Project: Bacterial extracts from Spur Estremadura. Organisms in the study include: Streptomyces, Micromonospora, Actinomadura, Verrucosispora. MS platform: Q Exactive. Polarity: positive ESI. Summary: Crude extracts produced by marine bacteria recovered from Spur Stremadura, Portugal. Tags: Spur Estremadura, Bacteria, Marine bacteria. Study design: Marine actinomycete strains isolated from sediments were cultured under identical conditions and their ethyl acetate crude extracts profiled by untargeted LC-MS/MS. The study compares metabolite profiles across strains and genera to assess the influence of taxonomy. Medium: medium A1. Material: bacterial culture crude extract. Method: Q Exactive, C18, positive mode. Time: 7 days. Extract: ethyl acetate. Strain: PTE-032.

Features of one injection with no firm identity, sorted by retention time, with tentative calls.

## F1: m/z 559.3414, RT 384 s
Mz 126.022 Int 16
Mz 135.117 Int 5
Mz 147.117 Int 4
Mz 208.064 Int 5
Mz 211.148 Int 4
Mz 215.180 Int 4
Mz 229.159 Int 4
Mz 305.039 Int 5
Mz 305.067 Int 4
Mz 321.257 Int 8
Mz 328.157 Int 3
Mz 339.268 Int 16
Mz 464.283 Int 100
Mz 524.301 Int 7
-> Tentatively CC(=O)OC1CCC2(C)C(C1)CC(O)C1C2CCC2(C)C(C(C)CCC(=O)NCCS(=O)(=O)O)CCC12 or a related isomer (C28H47NO7S, [M+NH4]+). Likely class: Steroids and steroid derivatives. Estimated probability 0.51.
Chance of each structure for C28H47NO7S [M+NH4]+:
- 0.25 CC(=O)OC1CCC2(C)C(C1)CC(O)C1C2CCC2(C)C(C(C)CCC(=O)NCCS(=O)(=O)O)CCC12
- 0.07 CC(=O)OC1CCC2(C)C(CCC3C2CC(O)C2(C)C(C(C)CCC(=O)NCCS(=O)(=O)O)CCC32)C1 (in silico)
- 0.68 other
Annotated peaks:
- 464.283 = C26H42NO4S+
- 321.257 = C16H37N2O2S+
- 229.159 = C16H21O+
- 215.180 = C16H23+
- 208.064 = C7H14NO4S+
- 135.117 = C10H15+
- 126.022 = C2H8NO3S+

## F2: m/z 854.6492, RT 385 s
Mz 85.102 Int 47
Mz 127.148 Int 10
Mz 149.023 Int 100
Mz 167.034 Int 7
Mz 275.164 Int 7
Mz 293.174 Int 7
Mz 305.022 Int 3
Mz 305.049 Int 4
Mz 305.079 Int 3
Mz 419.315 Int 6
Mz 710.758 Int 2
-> Tentatively Diisononyl phthalate, CC(C)CCCCCCOC(=O)c1ccccc1C(=O)OCCCCCCC(C)C or a related isomer (C26H42O4, [2M+NH4]+). Likely class: Benzene and substituted derivatives. Another ion of the same compound would help confirm this. Estimated probability 0.56.
Annotated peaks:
- 419.315 = C26H43O4+
- 293.174 = C17H25O4+
- 275.164 = C17H23O3+
- 167.034 = C8H7O4+
- 149.023 = C8H5O3+
- 127.148 = C9H19+
- 85.102 = C6H13+

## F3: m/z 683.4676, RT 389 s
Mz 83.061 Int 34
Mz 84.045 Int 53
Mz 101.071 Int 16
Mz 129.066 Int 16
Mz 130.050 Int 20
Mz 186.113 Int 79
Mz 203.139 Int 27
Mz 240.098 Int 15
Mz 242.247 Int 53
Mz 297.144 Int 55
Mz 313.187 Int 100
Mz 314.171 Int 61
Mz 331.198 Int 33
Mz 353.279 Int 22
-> Ion formula probably C34H63N6O8+. Estimated probability 0.61.
Annotated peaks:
- 353.279 = C15H37N4O5+
- 331.198 = C14H27N4O5+
- 240.098 = C10H14N3O4+
- 203.139 = C9H19N2O3+
- 186.113 = C9H16NO3+
- 130.050 = C5H8NO3+
- 129.066 = C5H9N2O2+
- 101.071 = C4H9N2O+
- 84.045 = C4H6NO+
- 83.061 = C4H7N2+

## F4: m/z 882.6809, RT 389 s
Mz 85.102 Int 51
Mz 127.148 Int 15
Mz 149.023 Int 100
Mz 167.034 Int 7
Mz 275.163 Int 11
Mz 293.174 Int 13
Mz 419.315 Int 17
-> By mass alone: 127.148 C9H19+, 85.102 C6H13+. Formula: undetermined. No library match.

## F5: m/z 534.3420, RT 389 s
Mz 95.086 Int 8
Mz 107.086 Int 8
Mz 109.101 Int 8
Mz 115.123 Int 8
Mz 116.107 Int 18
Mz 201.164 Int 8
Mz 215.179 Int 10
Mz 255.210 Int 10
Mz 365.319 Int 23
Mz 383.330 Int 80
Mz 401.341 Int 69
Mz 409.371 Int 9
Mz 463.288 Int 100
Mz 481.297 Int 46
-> Likely formula C27H48O7S ([M+NH4]+, ion C27H52NO7S+).

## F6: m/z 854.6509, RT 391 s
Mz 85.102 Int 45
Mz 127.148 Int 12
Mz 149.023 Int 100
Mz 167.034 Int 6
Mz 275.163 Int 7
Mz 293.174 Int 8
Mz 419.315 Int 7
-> Likely formula C26H42O4 ([2M+NH4]+, ion C52H88NO8+). Another ion of the same compound would help confirm this. Estimated probability 0.83.
Annotated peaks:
- 419.315 = C26H43O4+
- 293.174 = C17H25O4+
- 167.034 = C8H7O4+
- 149.023 = C8H5O3+
- 127.148 = C9H19+
- 85.102 = C6H13+

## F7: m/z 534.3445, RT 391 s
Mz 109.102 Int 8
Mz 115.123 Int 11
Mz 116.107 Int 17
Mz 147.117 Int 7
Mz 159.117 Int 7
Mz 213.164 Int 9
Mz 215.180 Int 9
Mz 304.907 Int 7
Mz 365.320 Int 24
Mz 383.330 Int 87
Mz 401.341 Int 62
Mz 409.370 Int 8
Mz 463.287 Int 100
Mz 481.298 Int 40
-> Likely formula C27H48O7S ([M+NH4]+, ion C27H52NO7S+).

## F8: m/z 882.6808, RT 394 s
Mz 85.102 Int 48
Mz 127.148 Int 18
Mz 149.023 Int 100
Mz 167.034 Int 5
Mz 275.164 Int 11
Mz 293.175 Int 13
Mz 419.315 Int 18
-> By mass alone: 127.148 C9H19+, 85.102 C6H13+. Formula: undetermined. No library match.

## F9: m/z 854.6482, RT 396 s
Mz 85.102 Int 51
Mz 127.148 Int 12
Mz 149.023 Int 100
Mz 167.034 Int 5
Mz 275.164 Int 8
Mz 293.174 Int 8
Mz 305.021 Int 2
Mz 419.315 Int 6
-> Ion formula probably C52H88NO8+. Another ion of the same compound would help confirm this. Estimated probability 0.73.
Annotated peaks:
- 419.315 = C26H43O4+
- 293.174 = C17H25O4+
- 275.164 = C17H23O3+
- 167.034 = C8H7O4+
- 149.023 = C8H5O3+
- 127.148 = C9H19+
- 85.102 = C6H13+

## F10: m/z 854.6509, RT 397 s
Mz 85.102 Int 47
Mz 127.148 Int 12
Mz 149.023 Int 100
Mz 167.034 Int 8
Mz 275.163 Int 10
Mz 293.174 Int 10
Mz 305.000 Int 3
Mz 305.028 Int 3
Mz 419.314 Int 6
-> Likely formula C26H42O4 ([2M+NH4]+, ion C52H88NO8+). Another ion of the same compound would help confirm this. Estimated probability 0.83.
Annotated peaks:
- 419.314 = C26H43O4+
- 293.174 = C17H25O4+
- 275.163 = C17H23O3+
- 167.034 = C8H7O4+
- 149.023 = C8H5O3+
- 127.148 = C9H19+
- 85.102 = C6H13+

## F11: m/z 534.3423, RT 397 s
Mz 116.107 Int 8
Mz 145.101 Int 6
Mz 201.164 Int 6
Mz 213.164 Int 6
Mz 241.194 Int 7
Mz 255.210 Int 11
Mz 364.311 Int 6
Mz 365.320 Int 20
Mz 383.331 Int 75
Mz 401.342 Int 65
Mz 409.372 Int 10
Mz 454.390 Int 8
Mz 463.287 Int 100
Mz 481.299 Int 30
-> Likely formula C27H48O7S ([M+NH4]+, ion C27H52NO7S+).

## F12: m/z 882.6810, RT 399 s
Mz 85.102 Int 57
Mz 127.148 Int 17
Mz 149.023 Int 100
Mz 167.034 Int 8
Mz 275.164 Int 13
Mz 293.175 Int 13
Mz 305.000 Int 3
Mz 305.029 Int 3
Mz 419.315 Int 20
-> By mass alone: 127.148 C9H19+, 85.102 C6H13+. Formula: undetermined. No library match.

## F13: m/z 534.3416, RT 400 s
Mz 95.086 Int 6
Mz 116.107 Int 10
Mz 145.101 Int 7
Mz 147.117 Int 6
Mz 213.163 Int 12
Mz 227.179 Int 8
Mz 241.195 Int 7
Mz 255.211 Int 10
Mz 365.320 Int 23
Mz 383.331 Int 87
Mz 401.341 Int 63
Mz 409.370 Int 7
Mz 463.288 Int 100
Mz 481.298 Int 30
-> Likely formula C27H48O7S ([M+NH4]+, ion C27H52NO7S+).

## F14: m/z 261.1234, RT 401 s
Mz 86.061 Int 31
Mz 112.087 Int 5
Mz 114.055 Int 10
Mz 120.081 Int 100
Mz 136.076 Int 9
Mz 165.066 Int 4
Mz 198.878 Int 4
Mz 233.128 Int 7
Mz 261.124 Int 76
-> Tentatively cyclo(Phe-4-Hyp), O=C1C(Cc2ccccc2)N=C(O)C2CC(O)CN12 or a related isomer (C14H16N2O3, [M+H]+). Likely class: Carboxylic acids and derivatives. Estimated probability 0.59.
Chance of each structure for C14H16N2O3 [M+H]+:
- 0.36 cyclo(Phe-4-Hyp), O=C1C(Cc2ccccc2)N=C(O)C2CC(O)CN12
- 0.10 cyclo(-L-Phe-D-6-Hyp), O=C1C(Cc2ccccc2)N=C(O)C2(O)CCCN12
- 0.54 other
Annotated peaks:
- 261.124 = C14H17N2O3+ precursor
- 233.128 = C13H17N2O2+
- 136.076 = C8H10NO+
- 120.081 = C8H10N+
- 114.055 = C5H8NO2+
- 86.061 = C4H8NO+

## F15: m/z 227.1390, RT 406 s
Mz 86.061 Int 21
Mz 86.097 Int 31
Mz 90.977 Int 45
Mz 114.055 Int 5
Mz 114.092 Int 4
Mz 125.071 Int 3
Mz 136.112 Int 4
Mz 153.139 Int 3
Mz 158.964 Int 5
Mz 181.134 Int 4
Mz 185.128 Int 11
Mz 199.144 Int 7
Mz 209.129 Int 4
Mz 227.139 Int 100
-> The ion is C11H19N2O3+. Likely class: Carboxylic acids and derivatives. Estimated probability 0.98.
Annotated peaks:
- 227.139 = C11H19N2O3+ precursor
- 209.129 = C11H17N2O2+
- 199.144 = C10H19N2O2+
- 185.128 = C9H17N2O2+
- 181.134 = C10H17N2O+
- 153.139 = C9H17N2+
- 136.112 = C9H14N+
- 125.071 = C6H9N2O+
- 114.092 = C6H12NO+
- 114.055 = C5H8NO2+
- 86.097 = C5H12N+
- 86.061 = C4H8NO+

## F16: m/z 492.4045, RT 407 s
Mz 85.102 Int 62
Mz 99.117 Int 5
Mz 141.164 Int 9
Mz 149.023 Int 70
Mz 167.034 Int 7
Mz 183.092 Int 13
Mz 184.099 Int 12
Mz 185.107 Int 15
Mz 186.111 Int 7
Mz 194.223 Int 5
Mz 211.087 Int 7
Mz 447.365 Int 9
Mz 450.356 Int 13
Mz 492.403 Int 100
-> Ion formula probably C30H54NO4+. This scan alone may not settle the call. Estimated probability 0.75.
Annotated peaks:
- 492.403 = C30H54NO4+ precursor
- 167.034 = C8H7O4+
- 149.023 = C8H5O3+
- 141.164 = C10H21+
- 99.117 = C7H15+
- 85.102 = C6H13+

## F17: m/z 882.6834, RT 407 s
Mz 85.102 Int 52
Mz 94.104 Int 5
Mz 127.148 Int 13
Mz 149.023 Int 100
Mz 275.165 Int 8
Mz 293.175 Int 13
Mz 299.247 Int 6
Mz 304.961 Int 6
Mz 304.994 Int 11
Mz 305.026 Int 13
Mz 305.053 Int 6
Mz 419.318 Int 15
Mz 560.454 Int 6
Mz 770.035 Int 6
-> By mass alone: 127.148 C9H19+, 85.102 C6H13+. Formula: undetermined. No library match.

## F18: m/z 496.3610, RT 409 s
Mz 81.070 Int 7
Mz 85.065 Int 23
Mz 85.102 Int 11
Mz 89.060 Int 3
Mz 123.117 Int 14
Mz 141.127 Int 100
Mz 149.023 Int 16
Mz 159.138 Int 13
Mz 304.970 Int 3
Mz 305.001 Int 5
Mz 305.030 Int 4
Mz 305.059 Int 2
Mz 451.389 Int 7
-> Ion formula probably C28H50NO6+. Estimated probability 0.72.
Annotated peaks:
- 159.138 = C9H19O2+
- 149.023 = C8H5O3+
- 141.127 = C9H17O+
- 123.117 = C9H15+
- 85.102 = C6H13+
- 85.065 = C5H9O+
- 81.070 = C6H9+

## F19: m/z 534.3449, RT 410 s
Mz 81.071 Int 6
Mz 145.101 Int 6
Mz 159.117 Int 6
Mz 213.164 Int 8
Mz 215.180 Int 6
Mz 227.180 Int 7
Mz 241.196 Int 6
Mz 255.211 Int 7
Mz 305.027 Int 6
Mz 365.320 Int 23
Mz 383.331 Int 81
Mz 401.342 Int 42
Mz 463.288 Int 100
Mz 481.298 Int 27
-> Likely formula C27H48O7S ([M+NH4]+, ion C27H52NO7S+).

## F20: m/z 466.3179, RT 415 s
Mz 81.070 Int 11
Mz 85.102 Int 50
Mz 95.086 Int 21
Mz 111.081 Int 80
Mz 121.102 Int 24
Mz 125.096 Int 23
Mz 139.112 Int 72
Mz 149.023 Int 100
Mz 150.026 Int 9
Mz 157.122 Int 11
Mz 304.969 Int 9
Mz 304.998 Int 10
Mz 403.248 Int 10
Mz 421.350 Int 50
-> Ion formula probably C26H44NO6+. Estimated probability 0.70.
Annotated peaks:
- 403.248 = C24H35O5+
- 157.122 = C9H17O2+
- 149.023 = C8H5O3+
- 139.112 = C9H15O+
- 125.096 = C8H13O+
- 121.102 = C9H13+
- 111.081 = C7H11O+
- 95.086 = C7H11+
- 85.102 = C6H13+
- 81.070 = C6H9+

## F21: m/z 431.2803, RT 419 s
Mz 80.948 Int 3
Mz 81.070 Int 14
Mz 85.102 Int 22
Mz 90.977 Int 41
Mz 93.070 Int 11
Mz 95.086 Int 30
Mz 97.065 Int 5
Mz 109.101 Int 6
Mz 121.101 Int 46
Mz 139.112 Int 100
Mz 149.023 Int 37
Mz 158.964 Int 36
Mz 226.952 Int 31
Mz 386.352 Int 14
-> By mass alone: 121.101 C9H13+, 109.101 C8H13+, 95.086 C7H11+, 93.070 C7H9+, 85.102 C6H13+, 81.070 C6H9+. Formula: undetermined. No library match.

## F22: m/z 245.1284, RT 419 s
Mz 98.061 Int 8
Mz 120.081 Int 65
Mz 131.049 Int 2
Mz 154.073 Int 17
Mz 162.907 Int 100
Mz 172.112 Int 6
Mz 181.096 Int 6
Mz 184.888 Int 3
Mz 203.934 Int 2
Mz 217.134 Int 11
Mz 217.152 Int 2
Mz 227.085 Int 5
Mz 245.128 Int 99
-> Likely formula C14H16N2O2 ([M+H]+, ion C14H17N2O2+).

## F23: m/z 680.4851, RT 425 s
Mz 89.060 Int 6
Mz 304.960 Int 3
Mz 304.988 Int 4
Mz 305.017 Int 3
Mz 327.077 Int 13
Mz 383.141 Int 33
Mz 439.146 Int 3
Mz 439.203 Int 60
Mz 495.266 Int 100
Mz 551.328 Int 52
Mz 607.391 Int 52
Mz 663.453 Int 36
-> Likely Tris(2,4-di-tert-butylphenyl)phosphate, CC(C)(C)c1ccc(OP(=O)(Oc2ccc(C(C)(C)C)cc2C(C)(C)C)Oc2ccc(C(C)(C)C)cc2C(C)(C)C)c(C(C)(C)C)c1 (C42H63O4P, [M+NH4]+). Likely class: Organic phosphoric acids and derivatives. Estimated probability 0.75.
Chance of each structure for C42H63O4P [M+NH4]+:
- 0.75 Tris(2,4-di-tert-butylphenyl)phosphate, CC(C)(C)c1ccc(OP(=O)(Oc2ccc(C(C)(C)C)cc2C(C)(C)C)Oc2ccc(C(C)(C)C)cc2C(C)(C)C)c(C(C)(C)C)c1
- 0.25 other
Annotated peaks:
- 663.453 = C42H64O4P+
- 607.391 = C38H56O4P+
- 551.328 = C34H48O4P+
- 495.266 = C30H40O4P+
- 439.203 = C26H32O4P+
- 383.141 = C22H24O4P+
- 327.077 = C18H16O4P+

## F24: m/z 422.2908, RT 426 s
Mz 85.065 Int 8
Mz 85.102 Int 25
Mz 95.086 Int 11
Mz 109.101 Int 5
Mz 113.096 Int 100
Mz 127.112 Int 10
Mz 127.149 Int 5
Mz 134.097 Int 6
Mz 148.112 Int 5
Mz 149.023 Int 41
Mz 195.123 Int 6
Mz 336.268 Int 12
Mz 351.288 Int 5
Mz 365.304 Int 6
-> Ion formula probably C24H40NO5+. This scan alone may not settle the call. Estimated probability 0.85.
Annotated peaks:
- 195.123 = C8H19O5+
- 149.023 = C8H5O3+
- 148.112 = C10H14N+
- 134.097 = C9H12N+
- 127.149 = C9H19+
- 127.112 = C8H15O+
- 113.096 = C7H13O+
- 109.101 = C8H13+
- 95.086 = C7H11+
- 85.102 = C6H13+
- 85.065 = C5H9O+

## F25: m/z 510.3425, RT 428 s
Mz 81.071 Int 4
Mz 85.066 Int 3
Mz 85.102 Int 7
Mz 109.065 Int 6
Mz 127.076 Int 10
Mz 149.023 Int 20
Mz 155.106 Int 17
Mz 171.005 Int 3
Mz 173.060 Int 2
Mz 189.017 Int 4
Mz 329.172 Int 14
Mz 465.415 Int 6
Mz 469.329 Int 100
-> Ion formula probably C28H48NO7+. This scan alone may not settle the call. Some main peaks are unassigned, so the spectrum may be mixed.

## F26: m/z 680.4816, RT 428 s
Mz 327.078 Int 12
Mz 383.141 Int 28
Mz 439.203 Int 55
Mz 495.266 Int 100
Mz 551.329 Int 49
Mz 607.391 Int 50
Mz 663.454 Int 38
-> Likely Tris(2,4-di-tert-butylphenyl)phosphate, CC(C)(C)c1ccc(OP(=O)(Oc2ccc(C(C)(C)C)cc2C(C)(C)C)Oc2ccc(C(C)(C)C)cc2C(C)(C)C)c(C(C)(C)C)c1 (C42H63O4P, [M+NH4]+). Estimated probability 0.76.
Chance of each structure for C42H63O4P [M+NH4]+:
- 0.76 Tris(2,4-di-tert-butylphenyl)phosphate, CC(C)(C)c1ccc(OP(=O)(Oc2ccc(C(C)(C)C)cc2C(C)(C)C)Oc2ccc(C(C)(C)C)cc2C(C)(C)C)c(C(C)(C)C)c1
- 0.24 other
Annotated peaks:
- 663.454 = C42H64O4P+
- 607.391 = C38H56O4P+
- 551.329 = C34H48O4P+
- 495.266 = C30H40O4P+
- 439.203 = C26H32O4P+
- 383.141 = C22H24O4P+
- 327.078 = C18H16O4P+

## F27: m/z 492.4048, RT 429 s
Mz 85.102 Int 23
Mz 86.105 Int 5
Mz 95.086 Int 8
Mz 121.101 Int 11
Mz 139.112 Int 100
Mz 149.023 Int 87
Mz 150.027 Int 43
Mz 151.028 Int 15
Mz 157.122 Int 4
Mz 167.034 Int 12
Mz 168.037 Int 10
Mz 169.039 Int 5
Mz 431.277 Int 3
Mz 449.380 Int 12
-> Likely formula C30H50O4 ([M+NH4]+, ion C30H54NO4+). Likely class: Benzene and substituted derivatives. This scan alone may not settle the call. Estimated probability 0.88.
Chance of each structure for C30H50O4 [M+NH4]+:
- 0.04 Diundecyl phthalate, CCCCCCCCCCCOC(=O)c1ccccc1C(=O)OCCCCCCCCCCC
- 0.03 bis(9-methyldecyl) benzene-1,4-dicarboxylate, CC(C)CCCCCCCCOC(=O)c1ccc(C(=O)OCCCCCCCCC(C)C)cc1
- 0.03 CCCCCCCCCCCCOC(=O)c1ccc(C(=O)OCCCCCCCCCC)cc1 (in silico)
- 0.90 other
Annotated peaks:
- 167.034 = C8H7O4+
- 157.122 = C9H17O2+
- 149.023 = C8H5O3+
- 139.112 = C9H15O+
- 121.101 = C9H13+
- 95.086 = C7H11+
- 85.102 = C6H13+

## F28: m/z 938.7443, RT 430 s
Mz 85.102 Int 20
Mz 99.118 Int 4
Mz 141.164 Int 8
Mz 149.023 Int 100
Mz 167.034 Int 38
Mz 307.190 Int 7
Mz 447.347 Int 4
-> By mass alone: 141.164 C10H21+, 85.102 C6H13+. Formula: undetermined. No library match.

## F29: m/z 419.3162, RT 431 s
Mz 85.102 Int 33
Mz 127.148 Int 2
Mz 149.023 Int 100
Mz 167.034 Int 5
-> Likely formula C26H42O4 ([M+H]+, ion C26H43O4+). Likely class: Benzene and substituted derivatives. Estimated probability 0.99.
Chance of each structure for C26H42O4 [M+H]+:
- 0.30 Diisononyl phthalate, CC(C)CCCCCCOC(=O)c1ccccc1C(=O)OCCCCCCC(C)C
- 0.06 Bis(3,5,5-trimethylhexyl) phthalate, CC(CCOC(=O)c1ccccc1C(=O)OCCC(C)CC(C)(C)C)CC(C)(C)C
- 0.05 Dinonyl phthalate, CCCCCCCCCOC(=O)c1ccccc1C(=O)OCCCCCCCCC
- 0.59 other
Annotated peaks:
- 167.034 = C8H7O4+
- 149.023 = C8H5O3+
- 85.102 = C6H13+
